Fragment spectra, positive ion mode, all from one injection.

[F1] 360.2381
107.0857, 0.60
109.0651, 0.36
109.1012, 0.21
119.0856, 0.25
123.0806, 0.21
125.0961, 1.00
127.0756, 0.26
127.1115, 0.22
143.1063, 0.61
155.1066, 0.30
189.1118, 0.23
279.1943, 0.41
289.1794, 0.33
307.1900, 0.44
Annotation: Fragments with one fitting formula: 155.1066 C9H15O2+, 143.1063 C8H15O2+, 127.1115 C8H15O+, 127.0756 C7H11O2+, 125.0961 C8H13O+, 123.0806 C8H11O+, 119.0856 C9H11+, 109.1012 C8H13+, 109.0651 C7H9O+, 107.0857 C8H11+. Eluted at 3.2 min.

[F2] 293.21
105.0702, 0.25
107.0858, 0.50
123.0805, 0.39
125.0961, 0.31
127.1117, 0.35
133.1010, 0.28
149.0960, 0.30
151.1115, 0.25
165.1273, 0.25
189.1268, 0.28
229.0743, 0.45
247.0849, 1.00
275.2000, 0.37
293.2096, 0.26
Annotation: Fragments with one fitting formula: 165.1273 C11H17O+, 151.1115 C10H15O+, 149.0960 C10H13O+, 133.1010 C10H13+, 127.1117 C8H15O+, 125.0961 C8H13O+, 123.0805 C8H11O+, 107.0858 C8H11+, 105.0702 C8H9+. Eluted at 3.3 min.

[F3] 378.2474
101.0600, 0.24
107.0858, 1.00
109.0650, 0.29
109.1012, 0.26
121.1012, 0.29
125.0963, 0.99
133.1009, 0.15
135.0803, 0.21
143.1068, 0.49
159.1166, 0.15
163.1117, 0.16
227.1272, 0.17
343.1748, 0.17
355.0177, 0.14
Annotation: Fragments with one fitting formula: 163.1117 C11H15O+, 159.1166 C12H15+, 143.1068 C8H15O2+, 135.0803 C9H11O+, 133.1009 C10H13+, 125.0963 C8H13O+, 121.1012 C9H13+, 109.1012 C8H13+, 109.0650 C7H9O+, 107.0858 C8H11+, 101.0600 C5H9O2+. Eluted at 3.3 min.

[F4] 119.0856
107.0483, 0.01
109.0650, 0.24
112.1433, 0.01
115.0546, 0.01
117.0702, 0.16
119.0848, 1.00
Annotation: Fragments with one fitting formula: 117.0702 C9H9+. Eluted at 3.3 min.

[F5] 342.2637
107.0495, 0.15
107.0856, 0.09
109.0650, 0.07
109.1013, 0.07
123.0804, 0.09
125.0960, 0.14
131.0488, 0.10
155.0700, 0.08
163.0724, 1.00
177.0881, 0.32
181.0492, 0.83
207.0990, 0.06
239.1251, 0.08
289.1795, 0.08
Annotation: Fragments with one fitting formula: 155.0700 C8H11O3+, 125.0960 C8H13O+, 123.0804 C8H11O+, 109.1013 C8H13+, 109.0650 C7H9O+, 107.0856 C8H11+, 107.0495 C7H7O+. Eluted at 3.3 min.

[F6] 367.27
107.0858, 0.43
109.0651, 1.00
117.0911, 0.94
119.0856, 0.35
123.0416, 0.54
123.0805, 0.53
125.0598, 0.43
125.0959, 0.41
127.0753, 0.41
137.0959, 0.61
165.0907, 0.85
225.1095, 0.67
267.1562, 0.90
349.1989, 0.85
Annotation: Fragments with one fitting formula: 137.0959 C9H13O+, 127.0753 C7H11O2+, 125.0959 C8H13O+, 125.0598 C7H9O2+, 123.0805 C8H11O+, 119.0856 C9H11+, 117.0911 C6H13O2+, 109.0651 C7H9O+, 107.0858 C8H11+. Eluted at 3.3 min.

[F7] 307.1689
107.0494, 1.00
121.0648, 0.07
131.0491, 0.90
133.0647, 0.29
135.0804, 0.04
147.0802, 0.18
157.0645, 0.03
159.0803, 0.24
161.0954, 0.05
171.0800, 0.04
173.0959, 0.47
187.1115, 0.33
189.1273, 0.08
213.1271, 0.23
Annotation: Fragments with one fitting formula: 121.0648 C8H9O+, 107.0494 C7H7O+. Eluted at 3.3 min.

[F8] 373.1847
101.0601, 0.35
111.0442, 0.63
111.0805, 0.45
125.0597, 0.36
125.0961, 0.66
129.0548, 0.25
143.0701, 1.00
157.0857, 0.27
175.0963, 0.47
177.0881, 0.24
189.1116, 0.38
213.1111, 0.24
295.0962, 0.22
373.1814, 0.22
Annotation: Fragments with one fitting formula: 157.0857 C8H13O3+, 143.0701 C7H11O3+, 129.0548 C6H9O3+, 125.0961 C8H13O+, 125.0597 C7H9O2+, 111.0805 C7H11O+, 111.0442 C6H7O2+, 101.0601 C5H9O2+. Eluted at 3.3 min.

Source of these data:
Listed for the study as a whole: Homo sapiens, Felis catus
Mass spectrometer: qExactive
Study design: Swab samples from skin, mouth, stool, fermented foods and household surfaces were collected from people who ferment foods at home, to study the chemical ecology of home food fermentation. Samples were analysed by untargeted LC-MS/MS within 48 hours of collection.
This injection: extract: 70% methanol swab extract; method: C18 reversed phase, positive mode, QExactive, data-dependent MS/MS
Project: Fermentation Festival Samples GNPS
